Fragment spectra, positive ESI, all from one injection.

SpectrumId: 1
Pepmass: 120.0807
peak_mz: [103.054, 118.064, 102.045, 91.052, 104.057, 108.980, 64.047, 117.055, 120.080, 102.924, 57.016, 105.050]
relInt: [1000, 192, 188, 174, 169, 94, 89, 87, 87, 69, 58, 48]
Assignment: Ion formula C8H10N+; adduct and structure open. A better scan would help confirm this. Estimated probability 0.98. RT 0.6 min.
Annotated peaks: 103.054 = C8H7+ (loss of NH3)

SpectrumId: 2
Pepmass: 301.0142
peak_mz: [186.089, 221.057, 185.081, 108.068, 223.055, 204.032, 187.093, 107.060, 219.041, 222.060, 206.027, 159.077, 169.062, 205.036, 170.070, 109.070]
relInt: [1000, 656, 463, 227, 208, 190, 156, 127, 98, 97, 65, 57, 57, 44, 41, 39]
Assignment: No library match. Candidate ion formulas, none certain: C10H10ClN4O3S+, score 0.15. Precursor loses SO3 to 221.057. RT 0.6 min.

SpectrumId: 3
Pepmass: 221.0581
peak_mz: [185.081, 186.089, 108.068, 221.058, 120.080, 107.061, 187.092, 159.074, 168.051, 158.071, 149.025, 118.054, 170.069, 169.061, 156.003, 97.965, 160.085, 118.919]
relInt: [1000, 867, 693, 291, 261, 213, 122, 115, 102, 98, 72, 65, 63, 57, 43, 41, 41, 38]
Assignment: Ion C10H10ClN4+, likely [M+H]+ of C10H9ClN4; structure open. Estimated probability 0.90. RT 0.7 min.
Annotated peaks: 107.061 = C6H7N2+; 158.071 = C9H8N3+ (loss of CH2ClN); 160.085 = C9H10N3+ (loss of CClN); 170.069 = C10H8N3+ (loss of H2ClN); 185.081 = C10H9N4+ (loss of HCl); 221.058 = C10H10ClN4+ precursor
Ranked candidates for C10H9ClN4 [M+H]+: 4-N-(6-chloropyridazin-3-yl)benzene-1,4-diamine, Nc1ccc(Nc2ccc(Cl)nn2)cc1 (28%); 4-N-(5-chloropyrimidin-2-yl)benzene-1,4-diamine, Nc1ccc(Nc2ncc(Cl)cn2)cc1 (4%); Nc1ccc(Nc2nccc(Cl)n2)cc1 (in silico) (3%); not listed (65%)

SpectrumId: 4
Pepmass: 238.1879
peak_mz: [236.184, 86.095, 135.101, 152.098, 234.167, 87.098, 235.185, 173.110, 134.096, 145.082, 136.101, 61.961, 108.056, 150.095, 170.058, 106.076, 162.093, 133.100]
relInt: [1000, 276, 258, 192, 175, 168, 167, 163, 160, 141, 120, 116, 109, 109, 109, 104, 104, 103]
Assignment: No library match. No formula scored well. By mass alone: 86.095 C5H12N+. Commonly read as 86.095 (leucine or isoleucine immonium), though other structures fit. RT 2.4 min.

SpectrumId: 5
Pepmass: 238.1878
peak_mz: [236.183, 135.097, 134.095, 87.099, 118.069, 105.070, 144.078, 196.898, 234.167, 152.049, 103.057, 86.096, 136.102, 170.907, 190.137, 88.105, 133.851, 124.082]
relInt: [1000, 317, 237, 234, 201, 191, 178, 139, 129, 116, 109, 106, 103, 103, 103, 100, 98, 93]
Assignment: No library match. No formula scored well. By mass alone: 86.096 C5H12N+. RT 2.5 min.

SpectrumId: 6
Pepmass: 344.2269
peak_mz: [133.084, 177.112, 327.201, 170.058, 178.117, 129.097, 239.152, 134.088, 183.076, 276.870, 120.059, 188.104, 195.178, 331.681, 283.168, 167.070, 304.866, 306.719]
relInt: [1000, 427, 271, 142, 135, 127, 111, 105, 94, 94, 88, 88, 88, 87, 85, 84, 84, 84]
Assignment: Tentative composition C14H34NO8+. Much of the strong signal is not assigned to this ion. RT 2.6 min.

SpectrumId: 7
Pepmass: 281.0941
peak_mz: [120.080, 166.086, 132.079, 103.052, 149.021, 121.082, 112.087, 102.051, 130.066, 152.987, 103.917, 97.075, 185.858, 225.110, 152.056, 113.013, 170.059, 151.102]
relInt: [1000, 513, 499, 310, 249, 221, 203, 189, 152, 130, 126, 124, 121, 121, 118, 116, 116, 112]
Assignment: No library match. No formula scored well. By mass alone: 130.066 C9H8N+. Commonly read as 130.066 (indole methylene), though other structures fit. RT 2.7 min.

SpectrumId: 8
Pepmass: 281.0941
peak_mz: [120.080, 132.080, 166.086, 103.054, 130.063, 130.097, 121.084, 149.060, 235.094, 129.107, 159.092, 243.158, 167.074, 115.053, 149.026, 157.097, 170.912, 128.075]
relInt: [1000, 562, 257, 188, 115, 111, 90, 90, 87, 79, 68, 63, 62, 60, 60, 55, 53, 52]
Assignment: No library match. Candidate ion formulas, none certain: C13H17N2O3S+, score 0.51. The first would be C13H16N2O3S as [M+H]+. If C13H17N2O3S+: peaks explained: 166.086 C9H12NO2+, 159.092 C10H11N2+, 157.097 C7H13N2O2+, 149.060 C9H9O2+, 149.026 C5H9O3S+, 132.080 C9H10N+, 115.053 C9H7+, 103.054 C8H7+. RT 2.7 min.

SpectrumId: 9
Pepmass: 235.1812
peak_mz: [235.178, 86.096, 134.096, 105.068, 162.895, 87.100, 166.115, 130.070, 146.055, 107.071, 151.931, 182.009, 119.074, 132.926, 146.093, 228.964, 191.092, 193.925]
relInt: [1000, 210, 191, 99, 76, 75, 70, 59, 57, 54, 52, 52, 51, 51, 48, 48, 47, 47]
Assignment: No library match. No formula scored well. By mass alone: 134.096 C9H12N+, 86.096 C5H12N+. Commonly read as 86.096 (leucine or isoleucine immonium), though other structures fit. RT 2.7 min.

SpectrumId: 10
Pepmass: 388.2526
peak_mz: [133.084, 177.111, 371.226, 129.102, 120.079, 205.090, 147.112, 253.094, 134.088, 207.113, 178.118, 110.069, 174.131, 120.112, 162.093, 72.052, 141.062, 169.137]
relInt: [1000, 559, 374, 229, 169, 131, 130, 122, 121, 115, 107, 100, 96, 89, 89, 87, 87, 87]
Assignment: Tentative composition C16H38NO9+. A better scan would help confirm this. Much of the strong signal is not assigned to this ion. RT 2.9 min.

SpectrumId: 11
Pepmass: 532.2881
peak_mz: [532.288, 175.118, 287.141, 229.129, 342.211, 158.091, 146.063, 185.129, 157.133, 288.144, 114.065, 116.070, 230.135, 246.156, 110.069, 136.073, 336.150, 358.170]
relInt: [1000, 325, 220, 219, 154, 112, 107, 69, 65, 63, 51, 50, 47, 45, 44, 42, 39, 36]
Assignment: Tentative composition C22H42N7O6S+. Estimated probability 0.66. RT 2.9 min.
Annotated peaks: 114.065 = C4H8N3O+; 116.070 = C5H10NO2+; 146.063 = C6H12NOS+; 157.133 = C8H17N2O+; 158.091 = C6H12N3O2+; 175.118 = C6H15N4O2+; 185.129 = C9H17N2O2+; 229.129 = C9H17N4O3+; 246.156 = C9H20N5O3+; 358.170 = C14H24N5O6+; 532.288 = C22H42N7O6S+ precursor

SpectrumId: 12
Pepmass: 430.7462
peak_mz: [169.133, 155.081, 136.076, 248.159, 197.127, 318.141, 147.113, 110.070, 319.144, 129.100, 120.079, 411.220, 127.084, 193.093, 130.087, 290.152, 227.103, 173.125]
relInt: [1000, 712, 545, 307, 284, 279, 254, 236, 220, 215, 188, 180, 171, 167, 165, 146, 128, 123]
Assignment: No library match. No formula scored well. By mass alone: 136.076 C8H10NO+, 130.087 C6H12NO2+. Commonly read as 136.076 (tyrosine immonium), though other structures fit. RT 3.0 min.

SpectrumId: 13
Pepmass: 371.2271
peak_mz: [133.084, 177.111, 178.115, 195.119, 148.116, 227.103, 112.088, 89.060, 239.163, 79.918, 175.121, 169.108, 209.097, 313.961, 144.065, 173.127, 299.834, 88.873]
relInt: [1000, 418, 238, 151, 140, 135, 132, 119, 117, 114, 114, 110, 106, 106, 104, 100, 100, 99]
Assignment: Tentative composition C16H35O9+. A better scan would help confirm this. Estimated probability 0.75. RT 3.0 min.
Annotated peaks: 89.060 = C4H9O2+; 133.084 = C6H13O3+; 177.111 = C8H17O4+; 239.163 = C14H23O3+

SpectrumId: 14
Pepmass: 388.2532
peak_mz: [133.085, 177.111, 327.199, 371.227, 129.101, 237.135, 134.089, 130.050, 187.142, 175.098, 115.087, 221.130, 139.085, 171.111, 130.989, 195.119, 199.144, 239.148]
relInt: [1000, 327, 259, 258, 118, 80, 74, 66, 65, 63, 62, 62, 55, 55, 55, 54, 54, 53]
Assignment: Likely Octaethylene glycol, OCCOCCOCCOCCOCCOCCOCCOCCO (C16H34O9, [M+NH4]+). Estimated probability 0.83. RT 3.0 min.
Annotated peaks: 133.085 = C6H13O3+ from *CCOCCOCCO; 177.111 = C8H17O4+ from *CCOCCOCCOCCO; 239.148 = C10H23O6+ from *OCCOCCOCCOCCOCCO; 327.199 = C14H31O8+ from *OCCOCCOCCOCCOCCOCCOCCO; 371.227 = C16H35O9+ (loss of NH3)
Ranked candidates for C16H34O9 [M+NH4]+: Octaethylene glycol, OCCOCCOCCOCCOCCOCCOCCOCCO (83%); not listed (17%)

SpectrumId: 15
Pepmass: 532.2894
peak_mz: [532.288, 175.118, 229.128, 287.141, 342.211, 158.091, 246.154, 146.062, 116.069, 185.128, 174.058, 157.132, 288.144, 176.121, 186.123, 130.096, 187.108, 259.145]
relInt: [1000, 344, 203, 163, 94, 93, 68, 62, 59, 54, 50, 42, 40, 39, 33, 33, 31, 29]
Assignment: Tentative composition C22H42N7O6S+. Estimated probability 0.66. RT 3.0 min.
Annotated peaks: 116.069 = C5H10NO2+; 146.062 = C6H12NOS+; 157.132 = C8H17N2O+; 174.058 = C7H12NO2S+; 175.118 = C6H15N4O2+; 185.128 = C9H17N2O2+; 186.123 = C8H16N3O2+; 187.108 = C8H15N2O3+; 229.128 = C9H17N4O3+; 246.154 = C9H20N5O3+; 342.211 = C15H28N5O4+; 532.288 = C22H42N7O6S+ precursor

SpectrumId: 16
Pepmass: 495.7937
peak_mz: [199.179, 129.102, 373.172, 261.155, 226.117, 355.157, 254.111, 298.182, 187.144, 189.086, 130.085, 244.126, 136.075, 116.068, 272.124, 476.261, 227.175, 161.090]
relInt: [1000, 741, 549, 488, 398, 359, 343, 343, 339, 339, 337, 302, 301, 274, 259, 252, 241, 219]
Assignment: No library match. No formula scored well. RT 3.0 min.

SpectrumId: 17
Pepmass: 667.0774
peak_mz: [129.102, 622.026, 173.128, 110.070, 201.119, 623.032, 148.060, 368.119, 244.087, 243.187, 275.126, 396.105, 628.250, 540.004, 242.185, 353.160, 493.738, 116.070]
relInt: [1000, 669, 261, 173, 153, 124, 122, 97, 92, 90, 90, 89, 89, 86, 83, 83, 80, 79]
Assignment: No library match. No formula scored well. By mass alone: 116.070 C5H10NO2+. RT 3.1 min.

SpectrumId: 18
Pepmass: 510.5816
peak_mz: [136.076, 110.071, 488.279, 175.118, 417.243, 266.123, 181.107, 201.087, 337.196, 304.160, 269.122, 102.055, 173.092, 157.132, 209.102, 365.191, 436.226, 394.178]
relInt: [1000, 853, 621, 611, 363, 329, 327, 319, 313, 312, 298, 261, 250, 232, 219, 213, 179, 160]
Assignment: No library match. No formula scored well. By mass alone: 102.055 C4H8NO2+. RT 3.2 min.

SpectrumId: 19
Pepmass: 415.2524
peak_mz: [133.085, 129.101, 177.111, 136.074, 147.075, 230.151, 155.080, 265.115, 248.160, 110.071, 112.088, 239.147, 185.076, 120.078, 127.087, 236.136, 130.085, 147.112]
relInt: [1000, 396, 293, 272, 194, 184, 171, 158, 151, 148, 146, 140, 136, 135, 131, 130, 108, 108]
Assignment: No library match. No formula scored well. By mass alone: 147.075 C5H11N2O3+, 127.087 C6H11N2O+. RT 3.2 min.

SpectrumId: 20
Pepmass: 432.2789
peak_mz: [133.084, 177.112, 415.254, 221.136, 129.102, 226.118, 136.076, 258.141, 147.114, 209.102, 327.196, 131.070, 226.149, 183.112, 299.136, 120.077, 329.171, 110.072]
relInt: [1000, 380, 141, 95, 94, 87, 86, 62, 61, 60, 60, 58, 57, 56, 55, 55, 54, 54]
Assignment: Ion formula C18H42NO10+; adduct and structure open. A better scan would help confirm this. Estimated probability 0.93. RT 3.2 min.
Annotated peaks: 131.070 = C6H11O3+; 133.084 = C6H13O3+; 136.076 = C8H10NO+; 177.112 = C8H17O4+; 209.102 = C8H17O6+; 221.136 = C10H21O5+; 415.254 = C18H39O10+ (loss of NH3)

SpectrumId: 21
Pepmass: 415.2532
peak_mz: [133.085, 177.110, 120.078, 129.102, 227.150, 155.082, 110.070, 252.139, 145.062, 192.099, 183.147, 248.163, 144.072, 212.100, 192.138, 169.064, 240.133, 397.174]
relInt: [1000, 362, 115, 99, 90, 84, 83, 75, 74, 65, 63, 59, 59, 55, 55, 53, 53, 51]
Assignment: Likely Nonaethylene glycol, OCCOCCOCCOCCOCCOCCOCCOCCOCCO (C18H38O10, [M+H]+). A better scan would help confirm this. Estimated probability 0.74. RT 3.3 min.
Annotated peaks: 133.085 = C6H13O3+ from *CCOCCOCCO; 169.064 = C12H9O+; 177.110 = C8H17O4+ from *CCOCCOCCOCCO
Ranked candidates for C18H38O10 [M+H]+: Nonaethylene glycol, OCCOCCOCCOCCOCCOCCOCCOCCOCCO (74%); OCCOCCOCCOCC(COCCO)COCCOCCOCCO (3%); COCOCOCCCOCOCCCOCOCCCOCCOCCO (3%); not listed (20%)

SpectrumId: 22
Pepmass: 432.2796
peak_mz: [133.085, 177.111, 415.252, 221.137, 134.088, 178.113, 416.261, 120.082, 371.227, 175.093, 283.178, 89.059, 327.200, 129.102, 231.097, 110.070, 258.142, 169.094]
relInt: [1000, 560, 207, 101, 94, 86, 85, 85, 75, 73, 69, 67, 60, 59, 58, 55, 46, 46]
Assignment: [M+NH4]+ of C18H38O10; probably Nonaethylene glycol, OCCOCCOCCOCCOCCOCCOCCOCCOCCO or a near isomer. Estimated probability 0.76. RT 3.3 min.
Annotated peaks: 89.059 = C4H9O2+; 133.085 = C6H13O3+; 177.111 = C8H17O4+; 221.137 = C10H21O5+; 327.200 = C14H31O8+; 371.227 = C16H35O9+ (loss of C2H7NO); 415.252 = C18H39O10+ (loss of NH3)
Ranked candidates for C18H38O10 [M+NH4]+: Nonaethylene glycol, OCCOCCOCCOCCOCCOCCOCCOCCOCCO (35%); not listed (65%)

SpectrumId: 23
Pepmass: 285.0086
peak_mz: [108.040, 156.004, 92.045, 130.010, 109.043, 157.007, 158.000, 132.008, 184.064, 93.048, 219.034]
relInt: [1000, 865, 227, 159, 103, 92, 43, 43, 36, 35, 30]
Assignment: Tentative composition C9H9N4O3S2+. RT 3.4 min.

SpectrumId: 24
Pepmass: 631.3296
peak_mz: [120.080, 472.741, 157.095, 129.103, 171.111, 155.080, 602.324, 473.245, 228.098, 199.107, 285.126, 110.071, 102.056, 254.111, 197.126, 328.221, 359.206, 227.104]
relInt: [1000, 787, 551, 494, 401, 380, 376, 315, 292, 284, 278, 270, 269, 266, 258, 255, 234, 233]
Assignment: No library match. No formula scored well. By mass alone: 102.056 C4H8NO2+. RT 3.7 min.

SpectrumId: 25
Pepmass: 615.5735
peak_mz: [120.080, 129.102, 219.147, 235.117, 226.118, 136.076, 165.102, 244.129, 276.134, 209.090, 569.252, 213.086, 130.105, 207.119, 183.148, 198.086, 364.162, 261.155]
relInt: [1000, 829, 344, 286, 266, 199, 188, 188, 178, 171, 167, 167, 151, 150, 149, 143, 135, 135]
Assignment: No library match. No formula scored well. RT 3.8 min.

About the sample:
Organism: Homo sapiens
MS platform: maXis
Sample: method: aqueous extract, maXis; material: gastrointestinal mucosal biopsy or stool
Project: Human dataset
